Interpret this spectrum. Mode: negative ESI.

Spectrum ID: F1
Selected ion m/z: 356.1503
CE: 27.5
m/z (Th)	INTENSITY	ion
59.014	11	C2H3O2-
121.030	14	C7H5O2-
161.048	55	C9H7NO2-•
162.054	5
165.128	11	C11H17O-
176.072	12	C10H10NO2-
190.051	100	C10H8NO3-
191.054	6
208.171	10
252.160	10
341.127	12	C19H19NO5-•
356.150	50	precursor
//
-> [M-H]- of C20H23NO5; best candidate, uncertain: COc1cc2c(cc1O)C(Cc1ccc(OC)c(OC)c1)N(C=O)CC2.
Ranked candidates for C20H23NO5 [M-H]-: COc1cc2c(cc1O)C(Cc1ccc(OC)c(OC)c1)N(C=O)CC2 0.58; COc1cc2c(cc1O)CCN(C=O)C2Cc1ccc(OC)c(OC)c1 0.14; COc1ccc(CC2c3cc(O)c(OC)cc3CCN2C(C)=O)cc1O 0.04; other 0.24

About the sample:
Organism listed for the study: Erythrina variegata
Acquired on: Q Exactive
Title: Reference metabolome of Erythrina variegata, several tissues, redundant spectra removed
